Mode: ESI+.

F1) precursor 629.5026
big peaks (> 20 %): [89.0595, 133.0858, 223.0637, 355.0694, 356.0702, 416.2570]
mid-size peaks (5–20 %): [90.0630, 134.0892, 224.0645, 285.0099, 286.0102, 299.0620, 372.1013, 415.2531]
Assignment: The ion is C32H70NO10+. What was isolated is the M+1 isotope of that ion. It comes off at 697 s.

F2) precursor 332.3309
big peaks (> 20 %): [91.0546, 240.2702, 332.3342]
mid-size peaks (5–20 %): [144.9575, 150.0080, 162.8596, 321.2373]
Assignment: Tentatively Benzyl-dimethyl-tetradecylammonium, CCCCCCCCCCCCCC[N+](C)(C)Cc1ccccc1 or a related isomer (C23H42N, [M]+). Class: Benzene and substituted derivatives. Confidence 0.56. It comes off at 820 s.
Peak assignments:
332.3342 = precursor
91.0546 = C7H7+
Chance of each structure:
Benzyl-dimethyl-tetradecylammonium, CCCCCCCCCCCCCC[N+](C)(C)Cc1ccccc1 as [M]+: 0.56
Piptamine(antibiotic), CCCCCCCCCCCCCCCN(C)Cc1ccccc1 as [M+H]+: 0.05
N-benzylhexadecan-1-amine, CCCCCCCCCCCCCCCCNCc1ccccc1 as [M+H]+: 0.04
not listed: 0.35

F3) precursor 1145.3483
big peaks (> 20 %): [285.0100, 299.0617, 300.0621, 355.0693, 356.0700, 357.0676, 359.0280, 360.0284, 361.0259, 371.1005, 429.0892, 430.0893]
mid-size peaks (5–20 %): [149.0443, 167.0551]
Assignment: Likely siloxane background ion. Confidence 0.95. It comes off at 778 s.

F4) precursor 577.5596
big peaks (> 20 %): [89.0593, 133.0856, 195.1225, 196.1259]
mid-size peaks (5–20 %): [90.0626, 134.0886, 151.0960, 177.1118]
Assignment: Ion formula probably C34H74NO5+. What was isolated is the M+1 isotope of that ion. Confidence 0.63. It comes off at 782 s.

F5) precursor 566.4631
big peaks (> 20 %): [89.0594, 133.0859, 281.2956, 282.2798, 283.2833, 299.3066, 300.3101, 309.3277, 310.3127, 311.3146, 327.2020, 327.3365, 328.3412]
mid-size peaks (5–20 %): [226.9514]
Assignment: Ion C30H64NO8+, likely [M+NH4]+ of C30H60O8; structure open. It comes off at 686 s.

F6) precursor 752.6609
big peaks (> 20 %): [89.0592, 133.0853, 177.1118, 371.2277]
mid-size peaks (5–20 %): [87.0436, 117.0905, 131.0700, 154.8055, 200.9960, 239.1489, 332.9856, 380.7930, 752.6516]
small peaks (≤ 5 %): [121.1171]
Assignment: Ion formula probably C42H90NO9+. Confidence 0.52. It comes off at 721 s.
Peak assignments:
752.6516 = precursor
371.2277 = C16H35O9+
239.1489 = C10H23O6+
131.0700 = C6H11O3+
117.0905 = C6H13O2+
87.0436 = C4H7O2+
Chance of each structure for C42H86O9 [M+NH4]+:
CCCCCCCCCCCCCCCCCCCCCCCCCCOCCOCCOCCOCCOCCOCCOCCOCCO (in silico): 0.19
not listed: 0.81

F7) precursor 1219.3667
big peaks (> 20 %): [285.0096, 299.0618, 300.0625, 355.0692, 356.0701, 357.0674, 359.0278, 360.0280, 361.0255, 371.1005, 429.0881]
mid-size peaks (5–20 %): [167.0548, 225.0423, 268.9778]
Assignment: Likely siloxane background ion. Confidence 0.95. It comes off at 821 s.

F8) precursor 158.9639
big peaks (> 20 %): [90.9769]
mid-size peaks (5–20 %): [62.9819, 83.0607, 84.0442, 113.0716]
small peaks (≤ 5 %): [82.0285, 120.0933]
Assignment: Probably not a sample metabolite as such: salt cluster ion, C2O2F3Na2+. Confidence 0.97. It comes off at 839 s.

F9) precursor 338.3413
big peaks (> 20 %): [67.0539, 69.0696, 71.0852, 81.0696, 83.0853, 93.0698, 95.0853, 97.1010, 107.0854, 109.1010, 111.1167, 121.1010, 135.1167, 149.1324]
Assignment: Ion C22H44NO+, likely [M+H]+ of C22H43NO; structure open. Class: Fatty Acyls. Confidence 0.95. It comes off at 686 s.
Peak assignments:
149.1324 = C11H17+
135.1167 = C10H15+
121.1010 = C9H13+
111.1167 = C8H15+
109.1010 = C8H13+
107.0854 = C8H11+
97.1010 = C7H13+
95.0853 = C7H11+
93.0698 = C7H9+
83.0853 = C6H11+
81.0696 = C6H9+
71.0852 = C5H11+
69.0696 = C5H9+
67.0539 = C5H7+

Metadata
Species: Amycolatopsis japonicum
Acquired on: Orbitrap ID-X
Preparation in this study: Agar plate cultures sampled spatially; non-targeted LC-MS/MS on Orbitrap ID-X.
Setting: agar plate
Title: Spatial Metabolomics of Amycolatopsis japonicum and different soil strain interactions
